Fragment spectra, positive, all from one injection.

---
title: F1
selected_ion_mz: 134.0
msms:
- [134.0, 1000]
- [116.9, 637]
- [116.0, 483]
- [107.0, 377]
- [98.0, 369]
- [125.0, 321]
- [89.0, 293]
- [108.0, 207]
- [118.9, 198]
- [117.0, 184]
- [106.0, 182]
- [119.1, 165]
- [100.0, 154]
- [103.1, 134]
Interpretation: Likely inorganic or metal-containing ion. Retention 1.0 min.

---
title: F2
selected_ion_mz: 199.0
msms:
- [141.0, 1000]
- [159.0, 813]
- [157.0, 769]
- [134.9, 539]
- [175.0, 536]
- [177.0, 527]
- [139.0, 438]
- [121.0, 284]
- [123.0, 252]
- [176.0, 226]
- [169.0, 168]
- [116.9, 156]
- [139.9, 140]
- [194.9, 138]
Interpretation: Likely inorganic or metal-containing ion. Retention 1.0 min.

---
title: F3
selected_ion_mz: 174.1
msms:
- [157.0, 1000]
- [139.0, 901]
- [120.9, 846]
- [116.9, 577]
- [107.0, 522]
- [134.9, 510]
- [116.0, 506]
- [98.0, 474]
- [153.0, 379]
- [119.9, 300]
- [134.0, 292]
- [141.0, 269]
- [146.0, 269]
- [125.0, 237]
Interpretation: Tentative composition C8H9NNaO2+. This ion alone may not settle the call. Retention 1.1 min.

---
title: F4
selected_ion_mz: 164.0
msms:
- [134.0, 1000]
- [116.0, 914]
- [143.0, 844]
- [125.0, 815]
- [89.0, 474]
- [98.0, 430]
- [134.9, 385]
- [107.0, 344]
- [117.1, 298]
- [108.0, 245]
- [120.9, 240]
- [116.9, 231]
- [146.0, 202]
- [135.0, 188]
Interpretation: Likely inorganic or metal-containing ion. Retention 1.1 min.

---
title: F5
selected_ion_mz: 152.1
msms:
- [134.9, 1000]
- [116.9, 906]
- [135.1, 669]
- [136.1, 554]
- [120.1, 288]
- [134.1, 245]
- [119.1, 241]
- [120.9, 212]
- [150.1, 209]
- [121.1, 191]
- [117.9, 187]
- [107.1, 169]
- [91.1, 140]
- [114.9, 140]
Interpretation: Tentative composition C8H10NO2+. Retention 1.1 min.

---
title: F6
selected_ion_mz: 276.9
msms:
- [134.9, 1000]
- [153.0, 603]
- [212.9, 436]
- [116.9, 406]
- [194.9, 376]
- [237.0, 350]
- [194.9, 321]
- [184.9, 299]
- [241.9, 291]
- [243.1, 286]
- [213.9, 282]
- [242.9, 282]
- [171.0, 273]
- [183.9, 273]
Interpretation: Likely inorganic or metal-containing ion. Retention 1.1 min.

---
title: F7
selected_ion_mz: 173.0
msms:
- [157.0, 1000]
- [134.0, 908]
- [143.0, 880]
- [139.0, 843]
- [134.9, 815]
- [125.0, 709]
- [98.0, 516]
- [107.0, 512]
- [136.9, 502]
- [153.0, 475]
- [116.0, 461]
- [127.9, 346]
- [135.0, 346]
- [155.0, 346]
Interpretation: Likely inorganic or metal-containing ion. Retention 1.1 min.

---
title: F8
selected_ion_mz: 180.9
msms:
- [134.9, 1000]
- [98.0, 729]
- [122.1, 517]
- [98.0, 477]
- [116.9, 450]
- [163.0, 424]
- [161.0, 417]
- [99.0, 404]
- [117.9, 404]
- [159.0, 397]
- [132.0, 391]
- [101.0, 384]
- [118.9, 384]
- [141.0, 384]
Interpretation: Likely inorganic or metal-containing ion. Retention 1.1 min.

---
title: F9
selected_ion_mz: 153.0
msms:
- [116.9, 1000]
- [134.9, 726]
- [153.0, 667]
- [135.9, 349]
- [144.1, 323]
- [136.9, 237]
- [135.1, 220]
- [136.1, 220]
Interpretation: Likely inorganic or metal-containing ion. Retention 1.2 min.

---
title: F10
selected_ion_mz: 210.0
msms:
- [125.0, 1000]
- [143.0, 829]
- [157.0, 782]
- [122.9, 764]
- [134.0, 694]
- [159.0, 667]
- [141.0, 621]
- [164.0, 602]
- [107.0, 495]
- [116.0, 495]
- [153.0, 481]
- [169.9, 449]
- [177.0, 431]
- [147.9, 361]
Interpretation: Likely inorganic or metal-containing ion. Retention 1.2 min.

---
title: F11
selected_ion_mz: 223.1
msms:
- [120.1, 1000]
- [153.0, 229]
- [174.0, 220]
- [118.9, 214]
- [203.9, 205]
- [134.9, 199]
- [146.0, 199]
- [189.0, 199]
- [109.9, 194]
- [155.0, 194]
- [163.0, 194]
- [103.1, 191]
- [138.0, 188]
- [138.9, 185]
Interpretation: Tentative composition C11H15N2O3+. This ion alone may not settle the call. Retention 1.2 min.

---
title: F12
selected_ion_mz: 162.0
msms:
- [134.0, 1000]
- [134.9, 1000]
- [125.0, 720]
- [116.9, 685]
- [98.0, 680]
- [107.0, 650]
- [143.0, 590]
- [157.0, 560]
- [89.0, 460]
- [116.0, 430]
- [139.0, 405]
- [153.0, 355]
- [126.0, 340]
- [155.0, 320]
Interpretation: Likely inorganic or metal-containing ion. Retention 1.2 min.

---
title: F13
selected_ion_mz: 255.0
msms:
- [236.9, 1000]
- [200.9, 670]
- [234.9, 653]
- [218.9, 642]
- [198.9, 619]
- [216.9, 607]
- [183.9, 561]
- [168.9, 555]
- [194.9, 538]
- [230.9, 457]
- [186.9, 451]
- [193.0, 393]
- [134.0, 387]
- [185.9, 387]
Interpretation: Likely inorganic or metal-containing ion. Retention 1.3 min.

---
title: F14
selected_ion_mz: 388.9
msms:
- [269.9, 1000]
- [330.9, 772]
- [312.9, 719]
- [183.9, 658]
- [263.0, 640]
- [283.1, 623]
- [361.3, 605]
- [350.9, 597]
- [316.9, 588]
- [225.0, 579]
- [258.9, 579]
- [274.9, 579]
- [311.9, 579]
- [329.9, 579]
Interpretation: Likely inorganic or metal-containing ion. Retention 1.3 min.

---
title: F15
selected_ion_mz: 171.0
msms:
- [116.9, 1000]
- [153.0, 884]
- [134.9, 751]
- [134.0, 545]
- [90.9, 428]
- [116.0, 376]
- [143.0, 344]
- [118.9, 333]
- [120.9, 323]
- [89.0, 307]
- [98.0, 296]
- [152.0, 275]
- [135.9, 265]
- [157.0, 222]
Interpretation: Likely inorganic or metal-containing ion. Retention 1.3 min.

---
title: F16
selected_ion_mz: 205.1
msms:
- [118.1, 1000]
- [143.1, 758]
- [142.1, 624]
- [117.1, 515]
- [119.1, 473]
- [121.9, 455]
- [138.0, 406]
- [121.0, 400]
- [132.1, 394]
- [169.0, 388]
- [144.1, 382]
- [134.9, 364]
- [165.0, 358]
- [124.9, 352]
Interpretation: Tentative composition C11H13N2O2+. Retention 1.3 min.

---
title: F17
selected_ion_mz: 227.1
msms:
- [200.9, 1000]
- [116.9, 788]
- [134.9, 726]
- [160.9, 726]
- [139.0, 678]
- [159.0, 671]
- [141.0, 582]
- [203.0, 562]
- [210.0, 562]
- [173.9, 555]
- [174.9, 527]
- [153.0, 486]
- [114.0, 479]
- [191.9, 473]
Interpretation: Tentative composition C11H12N2NaO2+. This ion alone may not settle the call. Retention 1.4 min.

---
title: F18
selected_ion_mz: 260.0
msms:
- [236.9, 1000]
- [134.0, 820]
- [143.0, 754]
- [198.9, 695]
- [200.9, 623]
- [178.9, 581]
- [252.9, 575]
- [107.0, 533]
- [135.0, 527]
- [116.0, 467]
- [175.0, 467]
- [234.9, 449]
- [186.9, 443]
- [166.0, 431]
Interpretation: Likely inorganic or metal-containing ion. Retention 1.5 min.

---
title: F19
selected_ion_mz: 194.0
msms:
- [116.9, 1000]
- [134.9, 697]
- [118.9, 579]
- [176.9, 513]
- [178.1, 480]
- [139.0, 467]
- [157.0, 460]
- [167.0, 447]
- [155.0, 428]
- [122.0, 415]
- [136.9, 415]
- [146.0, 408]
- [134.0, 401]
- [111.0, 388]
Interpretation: Likely inorganic or metal-containing ion. Retention 1.5 min.

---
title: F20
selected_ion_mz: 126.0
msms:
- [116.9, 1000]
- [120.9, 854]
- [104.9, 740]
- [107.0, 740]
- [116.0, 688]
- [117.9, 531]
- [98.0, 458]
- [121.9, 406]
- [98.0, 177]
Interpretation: Likely inorganic or metal-containing ion. Retention 1.6 min.

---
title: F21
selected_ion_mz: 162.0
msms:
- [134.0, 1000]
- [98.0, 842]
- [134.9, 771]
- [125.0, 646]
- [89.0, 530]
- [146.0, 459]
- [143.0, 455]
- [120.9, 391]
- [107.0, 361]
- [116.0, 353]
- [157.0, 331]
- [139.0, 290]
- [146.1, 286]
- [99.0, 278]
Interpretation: Likely inorganic or metal-containing ion. Retention 1.6 min.

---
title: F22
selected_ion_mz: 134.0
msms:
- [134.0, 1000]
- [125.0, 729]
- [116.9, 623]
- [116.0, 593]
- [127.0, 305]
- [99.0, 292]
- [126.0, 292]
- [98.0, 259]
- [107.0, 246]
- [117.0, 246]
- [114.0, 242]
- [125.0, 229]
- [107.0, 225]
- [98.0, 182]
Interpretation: Likely inorganic or metal-containing ion. Retention 1.6 min.

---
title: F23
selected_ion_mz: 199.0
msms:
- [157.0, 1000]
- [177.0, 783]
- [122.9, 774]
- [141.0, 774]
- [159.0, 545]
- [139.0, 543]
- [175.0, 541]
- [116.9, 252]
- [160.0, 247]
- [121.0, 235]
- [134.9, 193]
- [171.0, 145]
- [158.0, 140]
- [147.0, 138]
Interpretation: Likely inorganic or metal-containing ion. Retention 1.6 min.

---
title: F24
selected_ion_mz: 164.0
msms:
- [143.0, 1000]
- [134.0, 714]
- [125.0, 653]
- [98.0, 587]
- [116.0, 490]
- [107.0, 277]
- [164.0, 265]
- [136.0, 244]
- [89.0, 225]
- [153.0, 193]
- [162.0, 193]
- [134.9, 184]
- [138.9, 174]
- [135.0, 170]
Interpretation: Likely inorganic or metal-containing ion. Retention 1.7 min.

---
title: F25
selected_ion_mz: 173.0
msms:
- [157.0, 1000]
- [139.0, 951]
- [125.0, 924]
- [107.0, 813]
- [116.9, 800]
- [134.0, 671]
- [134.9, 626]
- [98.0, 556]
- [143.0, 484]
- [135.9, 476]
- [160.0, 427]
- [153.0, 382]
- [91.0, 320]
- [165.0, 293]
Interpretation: Likely inorganic or metal-containing ion. Retention 1.7 min.

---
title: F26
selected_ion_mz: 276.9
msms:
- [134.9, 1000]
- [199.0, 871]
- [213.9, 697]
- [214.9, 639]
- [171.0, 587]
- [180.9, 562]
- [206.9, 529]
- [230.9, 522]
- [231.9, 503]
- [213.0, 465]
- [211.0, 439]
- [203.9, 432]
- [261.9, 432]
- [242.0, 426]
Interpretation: Likely inorganic or metal-containing ion. Retention 1.7 min.

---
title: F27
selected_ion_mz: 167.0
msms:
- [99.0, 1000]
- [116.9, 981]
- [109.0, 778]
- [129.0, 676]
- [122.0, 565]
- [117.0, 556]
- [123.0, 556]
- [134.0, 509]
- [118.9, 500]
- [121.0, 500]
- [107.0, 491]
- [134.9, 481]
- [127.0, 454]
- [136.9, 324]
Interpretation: Likely inorganic or metal-containing ion. Retention 1.7 min.

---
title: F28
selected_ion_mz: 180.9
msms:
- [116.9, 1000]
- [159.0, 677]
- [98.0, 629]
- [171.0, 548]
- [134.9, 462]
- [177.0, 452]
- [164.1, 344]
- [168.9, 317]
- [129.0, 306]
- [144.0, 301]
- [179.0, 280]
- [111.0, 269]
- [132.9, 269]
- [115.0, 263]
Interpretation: Likely inorganic or metal-containing ion. Retention 1.7 min.

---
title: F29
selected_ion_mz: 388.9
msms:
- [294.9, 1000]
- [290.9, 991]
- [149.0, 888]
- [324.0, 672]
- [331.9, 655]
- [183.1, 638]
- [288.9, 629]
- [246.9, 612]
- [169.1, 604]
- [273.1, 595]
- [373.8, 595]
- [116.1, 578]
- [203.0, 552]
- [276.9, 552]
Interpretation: Likely inorganic or metal-containing ion. Retention 1.7 min.

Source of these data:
Sample origin: Homo sapiens
Acquired on: maXis
Sample: method: maXis qTOF, positive mode; clinical group: cystic fibrosis; extract: ethyl acetate then methanol; material: sputum
Data set: 4y longitudinal
